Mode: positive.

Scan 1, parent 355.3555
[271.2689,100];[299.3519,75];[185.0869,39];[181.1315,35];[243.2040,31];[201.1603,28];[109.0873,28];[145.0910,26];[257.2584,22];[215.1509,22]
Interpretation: Ion formula C23H47O2+; adduct and structure open. A better scan would help confirm this. Much of the strong signal is not assigned to this ion. Elutes at 55.9 min.

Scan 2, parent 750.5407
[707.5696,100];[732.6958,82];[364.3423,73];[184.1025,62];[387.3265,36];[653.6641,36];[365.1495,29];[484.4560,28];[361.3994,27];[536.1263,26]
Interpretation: Ion formula C43H77NO7P+; adduct and structure open. A better scan would help confirm this. Elutes at 55.9 min.

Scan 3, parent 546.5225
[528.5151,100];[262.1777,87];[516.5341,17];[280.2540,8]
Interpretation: Best ion formula, uncertain: C36H68NO2+. Elutes at 56.0 min.

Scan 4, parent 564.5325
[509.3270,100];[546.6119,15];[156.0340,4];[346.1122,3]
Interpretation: Ion formula C36H70NO3+; adduct and structure open. A better scan would help confirm this. Much of the strong signal is not assigned to this ion. Elutes at 56.0 min.

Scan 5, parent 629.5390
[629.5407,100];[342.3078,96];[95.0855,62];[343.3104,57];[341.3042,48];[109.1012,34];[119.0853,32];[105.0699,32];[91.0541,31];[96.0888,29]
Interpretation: Small ions: 119.0853 C9H11+, 109.1012 C8H13+, 105.0699 C8H9+, 95.0855 C7H11+, 91.0541 C7H7+. Elutes at 56.1 min.

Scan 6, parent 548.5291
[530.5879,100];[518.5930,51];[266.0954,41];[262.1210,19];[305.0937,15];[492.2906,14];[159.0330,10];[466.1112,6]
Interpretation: Best ion formula, uncertain: C36H68NO2+. The selected precursor is its M+2 isotope peak. Elutes at 56.1 min.

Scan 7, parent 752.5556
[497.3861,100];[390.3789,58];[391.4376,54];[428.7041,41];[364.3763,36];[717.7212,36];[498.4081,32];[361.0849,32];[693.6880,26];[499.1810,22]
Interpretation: Best ion formula, uncertain: C43H79NO7P+. Elutes at 56.3 min.

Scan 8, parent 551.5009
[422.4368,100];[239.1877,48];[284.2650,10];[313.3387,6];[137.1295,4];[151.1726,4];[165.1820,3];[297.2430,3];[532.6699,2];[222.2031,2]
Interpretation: Best ion formula, uncertain: C35H67O4+. A better scan would help confirm this. Elutes at 56.4 min.

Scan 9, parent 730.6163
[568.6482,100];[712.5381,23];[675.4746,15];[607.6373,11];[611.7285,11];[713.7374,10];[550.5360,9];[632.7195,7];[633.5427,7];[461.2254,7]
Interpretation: Ion formula C42H84NO8+; adduct and structure open. A better scan would help confirm this. Elutes at 56.4 min.

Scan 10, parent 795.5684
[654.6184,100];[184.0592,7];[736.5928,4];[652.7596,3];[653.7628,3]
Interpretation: Best ion formula, uncertain: C45H81NO8P+. The selected precursor is its M+1 isotope peak. Elutes at 56.5 min.

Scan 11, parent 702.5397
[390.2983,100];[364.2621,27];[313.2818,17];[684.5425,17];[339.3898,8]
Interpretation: Best ion formula, uncertain: C39H77NO7P+. Elutes at 56.9 min.

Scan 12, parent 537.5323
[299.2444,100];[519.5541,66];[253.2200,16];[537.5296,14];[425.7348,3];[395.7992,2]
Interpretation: Ion formula C34H69N2O2+; adduct and structure open. A better scan would help confirm this. Much of the strong signal is not assigned to this ion. Elutes at 56.9 min.

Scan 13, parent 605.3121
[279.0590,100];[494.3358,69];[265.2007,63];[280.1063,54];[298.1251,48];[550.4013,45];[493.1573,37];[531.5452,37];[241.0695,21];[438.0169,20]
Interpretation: Ion formula C33H51O6P2+; adduct and structure open. A better scan would help confirm this. Elutes at 57.0 min.

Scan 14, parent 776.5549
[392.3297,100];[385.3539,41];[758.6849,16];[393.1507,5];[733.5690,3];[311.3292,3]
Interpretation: Ion formula C45H79NO7P+; adduct and structure open. Likely class: Glycerophospholipids. A better scan would help confirm this. Elutes at 57.3 min.

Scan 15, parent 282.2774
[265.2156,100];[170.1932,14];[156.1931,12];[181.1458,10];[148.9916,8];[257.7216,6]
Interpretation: Best ion formula, uncertain: C18H36NO+. A better scan would help confirm this. Much of the strong signal is not assigned to this ion. Elutes at 57.3 min.

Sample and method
Organism: Mus musculus
Instrument: LTQ Orbitrap Velos
Extract: MPLEx chloroform/methanol, lipid phase
Material: brain cortex
Time: 6 days
Method: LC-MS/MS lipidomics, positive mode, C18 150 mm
Treatment: West Nile virus E218A mutant
Strain: C57BL/6J
Title: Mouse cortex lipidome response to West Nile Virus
